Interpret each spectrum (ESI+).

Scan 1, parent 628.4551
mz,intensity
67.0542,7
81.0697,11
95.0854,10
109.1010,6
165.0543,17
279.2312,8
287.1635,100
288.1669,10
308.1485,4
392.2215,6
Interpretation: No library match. Tentative formulas, best first: C38H62NO6+ 0.80. Under C38H62NO6+: main product ions: 308.1485 C16H22NO5+, 287.1635 C18H23O3+, 279.2312 C18H31O2+, 165.0543 C9H9O3+, 109.1010 C8H13+, 95.0854 C7H11+, 81.0697 C6H9+, 67.0542 C5H7+. RT 8.6 min.

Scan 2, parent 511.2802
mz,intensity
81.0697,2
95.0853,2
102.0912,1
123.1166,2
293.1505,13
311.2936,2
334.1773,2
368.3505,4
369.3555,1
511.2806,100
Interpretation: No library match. No confident formula. Fragments with one fitting formula: 123.1166 C9H15+, 102.0912 C5H12NO+, 95.0853 C7H11+, 81.0697 C6H9+. RT 8.6 min.

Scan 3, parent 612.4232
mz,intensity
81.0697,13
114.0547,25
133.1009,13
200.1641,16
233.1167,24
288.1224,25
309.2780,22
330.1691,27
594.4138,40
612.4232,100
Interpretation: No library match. Tentative formulas, best first: C37H58NO6+ 0.84. Under C37H58NO6+: main product ions: 594.4138 C37H56NO5+, 330.1691 C19H24NO4+, 309.2780 C20H37O2+, 288.1224 C16H18NO4+, 233.1167 C14H17O3+, 200.1641 C11H22NO2+, 114.0547 C5H8NO2+, 81.0697 C6H9+. Mass differences fit H2O to 594.4138. RT 8.8 min.

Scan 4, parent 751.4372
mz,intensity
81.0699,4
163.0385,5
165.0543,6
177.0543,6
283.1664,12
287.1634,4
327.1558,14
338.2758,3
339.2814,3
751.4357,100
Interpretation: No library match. No confident formula. Fragments with one fitting formula: 81.0699 C6H9+. RT 8.9 min.

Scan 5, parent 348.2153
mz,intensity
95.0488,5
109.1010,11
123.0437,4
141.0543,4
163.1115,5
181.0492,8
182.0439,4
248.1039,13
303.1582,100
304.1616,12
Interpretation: Tentative composition C20H30NO4+. RT 9.1 min.
Peaks: 95.0488 C6H7O+; 109.1010 C8H13+; 123.0437 C7H7O2+; 141.0543 C7H9O3+; 163.1115 C11H15O+; 181.0492 C9H9O4+; 182.0439 C8H8NO4+; 248.1039 C14H16O4+•; 303.1582 C18H23O4+

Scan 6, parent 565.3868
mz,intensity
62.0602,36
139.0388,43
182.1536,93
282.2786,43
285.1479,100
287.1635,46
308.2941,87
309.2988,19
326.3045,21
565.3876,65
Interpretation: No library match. Tentative formulas, best first: C28H57N2O7S+ 0.16. Fragments with one fitting formula: 139.0388 C7H7O3+, 62.0602 C2H8NO+. RT 9.3 min.

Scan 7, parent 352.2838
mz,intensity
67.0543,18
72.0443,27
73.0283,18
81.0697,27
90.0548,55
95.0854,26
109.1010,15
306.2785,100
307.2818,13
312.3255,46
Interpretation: A weak lead: FA 18:2 amide of alanine, C21H37NO3, [M+H]+. RT 9.3 min.
Peaks: 67.0543 C5H7+; 72.0443 C3H6NO+; 73.0283 C3H5O2+; 81.0697 C6H9+; 90.0548 C3H8NO2+; 95.0854 C7H11+; 109.1010 C8H13+; 306.2785 C20H36NO+

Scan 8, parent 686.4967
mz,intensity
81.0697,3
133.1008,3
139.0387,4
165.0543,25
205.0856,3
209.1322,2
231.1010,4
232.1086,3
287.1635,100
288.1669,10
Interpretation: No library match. Tentative formulas, best first: C41H68NO7+ 0.75. The first would be C41H67NO7 as [M+H]+. Under C41H68NO7+: fragment formulas: 287.1635 C18H23O3+, 231.1010 C14H15O3+, 165.0543 C9H9O3+, 139.0387 C7H7O3+. RT 9.4 min.

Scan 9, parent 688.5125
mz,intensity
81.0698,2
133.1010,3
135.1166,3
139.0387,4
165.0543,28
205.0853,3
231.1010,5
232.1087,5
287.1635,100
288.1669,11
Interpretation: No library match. Tentative formulas, best first: C41H70NO7+ 0.84. The first would be C41H69NO7 as [M+H]+. Under C41H70NO7+: peaks explained: 287.1635 C18H23O3+, 231.1010 C14H15O3+, 165.0543 C9H9O3+, 139.0387 C7H7O3+. RT 9.8 min.

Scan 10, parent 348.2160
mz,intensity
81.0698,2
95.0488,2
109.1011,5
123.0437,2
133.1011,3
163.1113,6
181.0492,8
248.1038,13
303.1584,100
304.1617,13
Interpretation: Tentative composition C20H30NO4+. RT 9.9 min.
Peaks: 109.1011 C8H13+; 163.1113 C11H15O+; 181.0492 C9H9O4+; 248.1038 C14H16O4+•; 303.1584 C18H23O4+

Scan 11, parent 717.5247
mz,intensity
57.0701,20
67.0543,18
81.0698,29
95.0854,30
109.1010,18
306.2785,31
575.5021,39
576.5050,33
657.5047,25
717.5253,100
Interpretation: Probably PE 34:2, C39H74NO8P, as [M+H]+. The selected precursor is its M+1 isotope peak. RT 9.9 min.

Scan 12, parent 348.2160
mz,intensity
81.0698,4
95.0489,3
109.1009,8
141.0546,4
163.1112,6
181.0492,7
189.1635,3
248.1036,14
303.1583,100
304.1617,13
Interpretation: Tentative composition C20H30NO4+. RT 10.9 min.
Peaks: 109.1009 C8H13+; 163.1112 C11H15O+; 181.0492 C9H9O4+; 248.1036 C14H16O4+•; 303.1583 C18H23O4+

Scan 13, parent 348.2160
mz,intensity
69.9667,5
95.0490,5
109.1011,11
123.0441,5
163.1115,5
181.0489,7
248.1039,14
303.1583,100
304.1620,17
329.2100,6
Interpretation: Tentative composition C20H30NO4+. RT 11.9 min.
Peaks: 95.0490 C6H7O+; 109.1011 C8H13+; 123.0441 C7H7O2+; 163.1115 C11H15O+; 181.0489 C9H9O4+; 248.1039 C14H16O4+•; 303.1583 C18H23O4+

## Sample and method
Organism: Alternaria
Instrument: Q Exactive
Extract: ethyl acetate
Time: 3 weeks
Material: fungal culture extract
Method: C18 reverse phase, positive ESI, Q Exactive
Dataset: Chemical and Genetic Fungal Diversity
